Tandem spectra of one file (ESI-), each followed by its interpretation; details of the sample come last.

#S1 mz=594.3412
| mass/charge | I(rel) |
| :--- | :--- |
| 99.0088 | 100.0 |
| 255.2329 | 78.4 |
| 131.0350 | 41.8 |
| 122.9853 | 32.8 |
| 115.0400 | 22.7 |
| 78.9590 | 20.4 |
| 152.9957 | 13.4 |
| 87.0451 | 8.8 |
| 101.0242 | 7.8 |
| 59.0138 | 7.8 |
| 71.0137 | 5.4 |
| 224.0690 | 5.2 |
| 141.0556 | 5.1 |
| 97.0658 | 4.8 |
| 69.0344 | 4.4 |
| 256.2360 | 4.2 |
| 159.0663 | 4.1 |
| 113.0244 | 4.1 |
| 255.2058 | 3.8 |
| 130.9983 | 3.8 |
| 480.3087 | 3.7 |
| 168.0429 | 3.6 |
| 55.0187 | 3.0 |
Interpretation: Likely the lipid PC 20:1;O2 (C28H54NO10P, [M-H]-). Estimated probability 0.76. Energy setting: 27.5.
Peak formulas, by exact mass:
59.0138 C2H3O2-
69.0344 C4H5O-
71.0137 C3H3O2-
78.9590 O3P-
87.0451 C4H7O2-
97.0658 C6H9O-
99.0088 C4H3O3-
101.0242 C4H5O3-
113.0244 C5H5O3-
115.0400 C5H7O3-
122.9853 C2H4O4P-
131.0350 C5H7O4-
141.0556 C7H9O3-
159.0663 C7H11O4-
224.0690 C7H15NO5P-

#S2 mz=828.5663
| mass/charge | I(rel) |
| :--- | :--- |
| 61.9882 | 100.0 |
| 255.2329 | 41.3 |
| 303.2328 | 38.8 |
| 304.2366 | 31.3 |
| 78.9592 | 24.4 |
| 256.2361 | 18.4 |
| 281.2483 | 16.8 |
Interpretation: Ion formula probably C45H81NO10P-. What was isolated is the M+2 isotope of that ion. Estimated probability 0.81. Energy setting: 27.5.

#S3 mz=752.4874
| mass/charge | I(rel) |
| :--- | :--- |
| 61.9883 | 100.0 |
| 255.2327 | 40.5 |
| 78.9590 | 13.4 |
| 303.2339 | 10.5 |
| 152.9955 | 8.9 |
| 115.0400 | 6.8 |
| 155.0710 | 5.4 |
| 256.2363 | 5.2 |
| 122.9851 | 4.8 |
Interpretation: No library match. Ranked ion formulas (unconfirmed): C41H71NO9P- 0.89. Under C41H71NO9P-: fragments: 155.0710 C8H11O3-, 122.9851 C2H4O4P-, 115.0400 C5H7O3-, 78.9590 O3P-. Energy setting: 27.5.

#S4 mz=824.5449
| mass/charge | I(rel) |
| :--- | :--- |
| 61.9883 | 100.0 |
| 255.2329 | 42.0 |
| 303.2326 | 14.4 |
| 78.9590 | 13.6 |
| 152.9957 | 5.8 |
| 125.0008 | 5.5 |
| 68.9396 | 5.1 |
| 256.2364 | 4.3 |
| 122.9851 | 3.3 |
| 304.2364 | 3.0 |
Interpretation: Ion formula probably C45H79NO10P-. This ion alone may not settle the call. Estimated probability 0.78. Energy setting: 27.5.
Peak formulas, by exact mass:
78.9590 O3P-
125.0008 C2H6O4P-
303.2326 C20H31O2-

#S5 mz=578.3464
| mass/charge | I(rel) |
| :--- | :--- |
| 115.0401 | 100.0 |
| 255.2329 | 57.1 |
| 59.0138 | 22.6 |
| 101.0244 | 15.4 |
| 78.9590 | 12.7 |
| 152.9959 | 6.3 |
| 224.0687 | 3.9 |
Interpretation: Ion C28H53NO9P-, likely [M-H]- of C28H54NO9P; structure open. Class: Glycerophospholipids. Estimated probability 0.98. Energy setting: 27.5.
Peak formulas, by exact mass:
59.0138 C2H3O2-
78.9590 O3P-
101.0244 C4H5O3-
115.0401 C5H7O3-

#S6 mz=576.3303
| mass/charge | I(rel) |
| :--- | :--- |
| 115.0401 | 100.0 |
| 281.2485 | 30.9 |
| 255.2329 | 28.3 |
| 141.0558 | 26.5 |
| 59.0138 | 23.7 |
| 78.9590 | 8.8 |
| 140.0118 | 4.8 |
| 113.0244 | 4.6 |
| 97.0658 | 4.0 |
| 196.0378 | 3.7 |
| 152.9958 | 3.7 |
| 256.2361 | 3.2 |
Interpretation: Ion C28H51NO9P-, likely [M-H]- of C28H52NO9P; structure open. Estimated probability 0.98. Energy setting: 27.5.
Peak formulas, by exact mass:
59.0138 C2H3O2-
78.9590 O3P-
113.0244 C5H5O3-
115.0401 C5H7O3-
140.0118 C2H7NO4P-
141.0558 C7H9O3-
281.2485 C18H33O2-

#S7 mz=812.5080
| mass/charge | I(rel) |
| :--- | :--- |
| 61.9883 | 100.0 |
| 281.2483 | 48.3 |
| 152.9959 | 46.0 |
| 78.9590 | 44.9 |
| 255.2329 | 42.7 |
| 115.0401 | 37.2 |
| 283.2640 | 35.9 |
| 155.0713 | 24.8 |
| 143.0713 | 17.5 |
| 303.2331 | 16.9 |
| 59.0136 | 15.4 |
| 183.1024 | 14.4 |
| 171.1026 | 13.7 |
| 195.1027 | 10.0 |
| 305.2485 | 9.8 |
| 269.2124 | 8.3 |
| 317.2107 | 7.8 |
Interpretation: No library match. Formula: undetermined. Energy setting: 27.5.

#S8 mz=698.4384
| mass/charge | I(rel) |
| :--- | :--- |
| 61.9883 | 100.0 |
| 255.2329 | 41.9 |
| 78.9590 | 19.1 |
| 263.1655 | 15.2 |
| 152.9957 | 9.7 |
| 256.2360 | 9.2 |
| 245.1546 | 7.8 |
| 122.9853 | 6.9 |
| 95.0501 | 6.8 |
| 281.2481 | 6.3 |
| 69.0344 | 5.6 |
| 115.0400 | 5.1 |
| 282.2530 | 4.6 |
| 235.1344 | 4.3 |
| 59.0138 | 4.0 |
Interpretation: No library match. Ranked ion formulas (unconfirmed): C37H65NO9P- 0.41. Energy setting: 27.5.
